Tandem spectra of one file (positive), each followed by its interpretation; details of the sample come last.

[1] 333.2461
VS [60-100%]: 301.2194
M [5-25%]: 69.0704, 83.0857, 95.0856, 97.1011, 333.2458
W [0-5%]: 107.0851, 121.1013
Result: Precursor loses CH4O to 301.2194. Tentative formulas, best first: C18H37O3S+, score 0.84. Top candidate: [M+H]+ of C18H36O3S. If C18H37O3S+: fragment formulas: 301.2194 C17H33O2S+, 121.1013 C9H13+, 97.1011 C7H13+, 95.0856 C7H11+, 83.0857 C6H11+, 69.0704 C5H9+. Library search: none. Elutes at 816 s.

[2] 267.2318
VS [60-100%]: 81.0700 [C6H9+ (C11H22O2 lost)], 95.0855 [C7H11+ (C10H20O2 lost)], 217.1948 [C16H25+ (CH6O2 lost)], 235.2054 [C16H27O+ (CH4O lost)]
S [25-60%]: 83.0856 [C6H11+ (C11H20O2 lost)], 91.0543 [C7H7+ (C10H24O2 lost)], 93.0700 [C7H9+ (C10H22O2 lost)], 109.1013 [C8H13+ (C9H18O2 lost)], 119.0855 [C9H11+ (C8H20O2 lost)], 133.1011 [C10H13+ (C7H18O2 lost)]
Result: Composition C17H31O2+; not identified further. (p = 1.00). Elutes at 830 s.

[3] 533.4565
VS [60-100%]: 533.4553 [C34H61O4+ precursor]
M [5-25%]: 81.0701 [C6H9+], 93.0699 [C7H9+], 95.0855 [C7H11+], 107.0857 [C8H11+], 109.1011 [C8H13+], 121.1012 [C9H13+], 123.1169 [C9H15+], 135.1168 [C10H15+], 137.1325 [C10H17+]
Result: Tentative composition C34H61O4+. (p = 0.58). Elutes at 841 s.

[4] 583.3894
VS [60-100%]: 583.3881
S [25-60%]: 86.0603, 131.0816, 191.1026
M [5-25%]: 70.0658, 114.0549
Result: Low-mass fragments fit 114.0549 C5H8NO2+, 86.0603 C4H8NO+, 70.0658 C4H8N+. Formula: undetermined. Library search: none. Elutes at 845 s.

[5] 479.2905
VS [60-100%]: 479.2899 [C29H39N2O4+ precursor]
S [25-60%]: 477.2748
M [5-25%]: 79.0542 [C6H7+], 107.0494 [C7H7O+], 109.1010 [C8H13+], 121.1016 [C9H13+], 140.0705 [C7H10NO2+], 165.0657 [C8H9N2O2+], 183.0765 [C8H11N2O3+], 461.2791 [C29H37N2O3+ (H2O lost)]
Result: Likely formula C29H38N2O4 ([M+H]+, ion C29H39N2O4+). (p = 0.96). Elutes at 869 s.
Ranked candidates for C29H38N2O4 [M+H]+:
- Ikarugamycin, CCC1C(C)CC2C1C=CC1C3CC=CC(=O)NCCCC4NC(=O)C(=C(O)C=CC3CC12)C4=O 0.19
- pactamide C, CCC1CC2CC3C=CC=CC(=O)NCCCC4NC(=O)C(=C4O)C(=O)C=CC=CCC3C2C1C 0.13
- something else 0.68

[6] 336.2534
VS [60-100%]: 220.1693 [C14H22NO+ (C6H12O2 lost)], 336.2528 [C20H34NO3+ precursor]
M [5-25%]: 94.0652 [C6H8N+], 252.1958 [C15H26NO2+ (C5H8O lost)], 304.2267 [C19H30NO2+ (CH4O lost)]
W [0-5%]: 178.1224 [C11H16NO+ (C9H18O2 lost)]
Result: Likely formula C20H33NO3 ([M+H]+, ion C20H34NO3+). (p = 0.72). Elutes at 876 s.

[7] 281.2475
VS [60-100%]: 81.0701 [C6H9+], 95.0856 [C7H11+ (C11H22O2 lost)], 231.2106 [C17H27+ (CH6O2 lost)], 249.2211 [C17H29O+ (CH4O lost)]
S [25-60%]: 83.0858 [C6H11+ (C12H22O2 lost)], 91.0543 [C7H7+ (C11H26O2 lost)], 93.0699 [C7H9+ (C11H24O2 lost)], 109.1012 [C8H13+ (C10H20O2 lost)], 119.0855 [C9H11+ (C9H22O2 lost)], 133.1011 [C10H13+ (C8H20O2 lost)]
Result: A weak lead: FA 17:2 methyl ester, C18H32O2, [M+H]+. (p = 0.52). Elutes at 877 s.

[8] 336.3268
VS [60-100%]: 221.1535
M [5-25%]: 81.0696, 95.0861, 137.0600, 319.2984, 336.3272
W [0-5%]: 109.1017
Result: Low-mass fragments fit 95.0861 C7H11+, 81.0696 C6H9+. Formula: undetermined. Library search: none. Elutes at 895 s.

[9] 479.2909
VS [60-100%]: 479.2891 [C29H39N2O4+ precursor]
S [25-60%]: 107.0489 [C7H7O+], 477.2751
M [5-25%]: 79.0541 [C6H7+], 109.1009 [C8H13+], 121.1010 [C9H13+], 140.0706 [C7H10NO2+], 165.0657 [C8H9N2O2+], 183.0764 [C8H11N2O3+], 185.9984
Result: Likely formula C29H38N2O4 ([M+H]+, ion C29H39N2O4+). (p = 0.96). Elutes at 898 s.
Ranked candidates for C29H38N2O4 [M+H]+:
- Ikarugamycin, CCC1C(C)CC2C1C=CC1C3CC=CC(=O)NCCCC4NC(=O)C(=C(O)C=CC3CC12)C4=O 0.25
- pactamide C, CCC1CC2CC3C=CC=CC(=O)NCCCC4NC(=O)C(=C4O)C(=O)C=CC=CCC3C2C1C 0.13
- something else 0.62

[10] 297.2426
VS [60-100%]: 265.2159 [C17H29O2+ (CH4O lost)]
S [25-60%]: 139.1116 [C9H15O+ (C9H18O2 lost)]
M [5-25%]: 79.0544 [C6H7+], 81.0700 [C6H9+], 93.0700 [C7H9+], 95.0856 [C7H11+], 107.0858 [C8H11+ (C10H22O3 lost)], 121.1012 [C9H13+ (C9H20O3 lost)], 219.2110 [C16H27+ (C2H6O3 lost)], 247.2054 [C17H27O+ (CH6O2 lost)]
Result: A weak lead: FA 17:2;O methyl ester, C18H32O3, [M+H]+. (p = 0.77). Elutes at 911 s.

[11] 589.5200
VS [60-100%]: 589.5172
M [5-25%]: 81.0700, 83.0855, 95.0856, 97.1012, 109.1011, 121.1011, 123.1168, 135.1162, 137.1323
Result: Tentative formulas, best first: C38H69O4+, score 0.78. If C38H69O4+: peaks explained: 137.1323 C10H17+, 135.1162 C10H15+, 123.1168 C9H15+, 121.1011 C9H13+, 109.1011 C8H13+, 97.1012 C7H13+, 95.0856 C7H11+, 83.0855 C6H11+, 81.0700 C6H9+. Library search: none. Elutes at 924 s.

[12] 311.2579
VS [60-100%]: 279.2315 [C18H31O2+ (CH4O lost)]
M [5-25%]: 81.0702 [C6H9+], 83.0492 [C5H7O+], 95.0855 [C7H11+], 109.1011 [C8H13+], 121.1015 [C9H13+ (C10H22O3 lost)], 125.0962 [C8H13O+ (C11H22O2 lost)], 135.1168 [C10H15+ (C9H20O3 lost)], 251.2370 [C17H31O+ (C2H4O2 lost)]
W [0-5%]: 311.2571 [C19H35O3+ precursor]
Result: Probably FA 18:2;O methyl ester, C19H34O3, as [M+H]+. (p = 0.73). Elutes at 950 s.

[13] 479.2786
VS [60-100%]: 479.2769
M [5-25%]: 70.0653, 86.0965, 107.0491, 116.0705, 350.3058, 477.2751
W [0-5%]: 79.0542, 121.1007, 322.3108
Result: Low-mass fragments fit 121.1007 C9H13+, 116.0705 C5H10NO2+, 86.0965 C5H12N+, 79.0542 C6H7+, 70.0653 C4H8N+. Commonly read as 86.0965 (leucine or isoleucine immonium), 70.0653 (proline immonium), though other structures fit. Formula: undetermined. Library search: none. Elutes at 966 s.

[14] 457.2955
VS [60-100%]: 197.0807 [C10H13O4+]
M [5-25%]: 81.0702 [C6H9+], 93.0695 [C7H9+], 107.0857 [C8H11+], 121.1015 [C9H13+], 133.1012 [C10H13+], 237.1114 [C13H17O4+], 263.1267 [C15H19O4+ (C13H22O lost)], 457.2957 [C28H41O5+ precursor]
W [0-5%]: 169.0858 [C9H13O3+]
Result: Tentative composition C28H41O5+. This ion alone may not settle the call. (p = 0.67). Elutes at 968 s.

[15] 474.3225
VS [60-100%]: 197.0806 [C10H13O4+]
M [5-25%]: 81.0697 [C6H9+], 95.0864 [C7H11+], 109.1011 [C8H13+], 121.1012 [C9H13+], 149.1320 [C11H17+], 169.0883, 231.1016 [C14H15O3+], 237.1124 [C13H17O4+]
Result: Likely formula C28H40O5 ([M+NH4]+, ion C28H44NO5+). This scan alone may not settle the call. (p = 0.72). Elutes at 968 s.

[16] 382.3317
VS [60-100%]: 86.0966 [C5H12N+], 132.1017 [C6H14NO2+]
M [5-25%]: 336.3271 [C22H42NO+ (CH2O2 lost)]
Result: Likely formula C23H43NO3 ([M+H]+, ion C23H44NO3+). Likely class: Carboxylic acids and derivatives. (p = 0.98). Elutes at 980 s.

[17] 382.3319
VS [60-100%]: 86.0965 [C5H12N+], 132.1017 [C6H14NO2+]
W [0-5%]: 81.0698, 95.0852 [C7H11+]
Result: Likely formula C23H43NO3 ([M+H]+, ion C23H44NO3+). Likely class: Carboxylic acids and derivatives. (p = 0.98). Elutes at 981 s.

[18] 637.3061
VS [60-100%]: 337.0236 [C11H15O8P2+], 637.3042 [C33H51O8P2+ precursor]
S [25-60%]: 147.1166 [C11H15+], 393.0864 [C15H23O8P2+], 581.2413 [C29H43O8P2+ (C4H8 lost)]
M [5-25%]: 83.0492 [C5H7O+], 239.0463 [C11H12O4P+], 469.1182 [C21H27O8P2+ (C12H24 lost)], 525.1802 [C25H35O8P2+ (C8H16 lost)]
W [0-5%]: 163.0160 [C5H8O4P+]
Result: [M+H]+ of C33H50O8P2; best candidate, uncertain: CC(C)(C)c1ccc(OP2(=O)OCC3(CO2)COP(=O)(Oc2ccc(C(C)(C)C)cc2C(C)(C)C)OC3)c(C(C)(C)C)c1. (p = 0.63). Elutes at 1002 s.
Ranked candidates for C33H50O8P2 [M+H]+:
- CC(C)(C)c1ccc(OP2(=O)OCC3(CO2)COP(=O)(Oc2ccc(C(C)(C)C)cc2C(C)(C)C)OC3)c(C(C)(C)C)c1 0.63
- something else 0.37

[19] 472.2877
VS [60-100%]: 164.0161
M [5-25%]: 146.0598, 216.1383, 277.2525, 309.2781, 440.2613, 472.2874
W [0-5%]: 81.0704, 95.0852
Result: Precursor loses CH4O to 440.2613. Tentative formulas, best first: C28H42NO3S+, score 0.24; C22H43NNaO8+, score 0.11. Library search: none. Elutes at 1012 s.

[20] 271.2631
VS [60-100%]: 271.2633 [C17H35O2+ precursor]
M [5-25%]: 71.0855 [C5H11+], 89.0596, 95.0854 [C7H11+ (C10H24O2 lost)], 97.1005 [C7H13+ (C10H22O2 lost)], 103.0751 [C5H11O2+ (C12H24 lost)], 117.0909 [C6H13O2+ (C11H22 lost)], 125.0961 [C8H13O+ (C9H22O lost)]
Result: Likely formula C17H34O2 ([M+H]+, ion C17H35O2+). Likely class: Fatty Acyls. (p = 0.98). Elutes at 1056 s.
Ranked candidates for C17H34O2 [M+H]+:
- FA 17:0, CCCCCCCCCCCCCCCCC(=O)O 0.21
- Ethyl pentadecanoate, CCCCCCCCCCCCCCC(=O)OCC 0.08
- something else 0.71

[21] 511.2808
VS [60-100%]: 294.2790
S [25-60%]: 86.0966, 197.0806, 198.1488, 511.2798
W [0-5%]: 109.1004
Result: Low-mass fragments fit 86.0966 C5H12N+. Commonly read as 86.0966 (leucine or isoleucine immonium), though other structures fit. Tentative formulas, best first: C29H39N2O6+, score 0.21. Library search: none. Elutes at 1056 s.

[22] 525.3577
VS [60-100%]: 197.0808 [C10H13O4+]
M [5-25%]: 81.0697 [C6H9+], 95.0853 [C7H11+], 109.1005 [C8H13+], 121.1013 [C9H13+], 135.1176 [C10H15+], 231.1005 [C14H15O3+], 237.1121 [C13H17O4+], 257.2473 [C16H33O2+], 525.3583 [C33H49O5+ precursor]
Result: Tentative composition C33H49O5+. This ion alone may not settle the call. (p = 0.79). Elutes at 1096 s.

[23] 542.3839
VS [60-100%]: 197.0800 [C10H13O4+]
M [5-25%]: 95.0854 [C7H11+], 107.0854 [C8H11+], 121.1007 [C9H13+], 237.1117 [C13H17O4+], 263.1288 [C15H19O4+], 525.3575 [C33H49O5+ (NH3 lost)]
W [0-5%]: 113.0956 [C7H13O+], 135.1167 [C10H15+], 149.1321 [C11H17+]
Result: Likely formula C33H48O5 ([M+NH4]+, ion C33H52NO5+). (p = 0.72). Elutes at 1098 s.

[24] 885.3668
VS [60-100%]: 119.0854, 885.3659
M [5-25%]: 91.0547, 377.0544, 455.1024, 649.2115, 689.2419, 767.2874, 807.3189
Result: Low-mass fragments fit 119.0854 C9H11+, 91.0547 C7H7+. Commonly read as 91.0547 (benzyl or tropylium), though other structures fit. Formula: undetermined. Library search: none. Elutes at 1130 s.

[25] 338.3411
VS [60-100%]: 338.3414 [C22H44NO+ precursor]
M [5-25%]: 69.0699 [C5H9+], 81.0699 [C6H9+], 83.0855 [C6H11+], 95.0854 [C7H11+], 97.1011 [C7H13+], 100.0756 [C5H10NO+], 114.0911 [C6H12NO+], 303.3041 [C22H39+ (H2O + NH3 lost)], 321.3149 [C22H41O+ (NH3 lost)]
Result: Likely formula C22H43NO ([M+H]+, ion C22H44NO+). Likely class: Fatty Acyls. (p = 0.95). Elutes at 1134 s.

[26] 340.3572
VS [60-100%]: 340.3570 [C22H46NO+ precursor]
M [5-25%]: 88.0760 [C4H10NO+], 102.0913 [C5H12NO+], 338.3416
W [0-5%]: 74.0600 [C3H8NO+], 83.0856 [C6H11+], 97.1011 [C7H13+], 109.1007 [C8H13+], 116.1070 [C6H14NO+], 144.1381 [C8H18NO+ (C14H28 lost)]
Result: [M+H]+ of C22H45NO; a weak lead is Docosanamide, CCCCCCCCCCCCCCCCCCCCCC(N)=O or something close to it. Likely class: Fatty Acyls. (p = 0.67). Elutes at 1212 s.
Ranked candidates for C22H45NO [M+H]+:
- Docosanamide, CCCCCCCCCCCCCCCCCCCCCC(N)=O 0.67
- something else 0.33

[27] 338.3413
VS [60-100%]: 338.3411 [C22H44NO+ precursor]
M [5-25%]: 69.0705 [C5H9+], 83.0856 [C6H11+], 88.0753 [C4H10NO+], 95.0853 [C7H11+], 97.1011 [C7H13+], 102.0910 [C5H12NO+], 114.0909 [C6H12NO+], 121.1010 [C9H13+], 321.3144 [C22H41O+ (NH3 lost)]
Result: A weak lead: FA 22:1 amide, C22H43NO, [M+H]+. (p = 0.55). Elutes at 1219 s.

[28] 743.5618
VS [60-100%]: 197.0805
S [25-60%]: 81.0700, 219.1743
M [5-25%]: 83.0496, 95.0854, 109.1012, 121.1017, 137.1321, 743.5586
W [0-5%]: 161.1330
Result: Low-mass fragments fit 137.1321 C10H17+, 121.1017 C9H13+, 109.1012 C8H13+, 95.0854 C7H11+, 83.0496 C5H7O+, 81.0700 C6H9+. Tentative formulas, best first: C49H75O5+, score 0.24. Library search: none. Elutes at 1336 s.

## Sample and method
Organism: Pseudoalteromonas
Acquired on: impact II
Sample: strain: DL2-H1; extract: Wet; medium: agar
Study: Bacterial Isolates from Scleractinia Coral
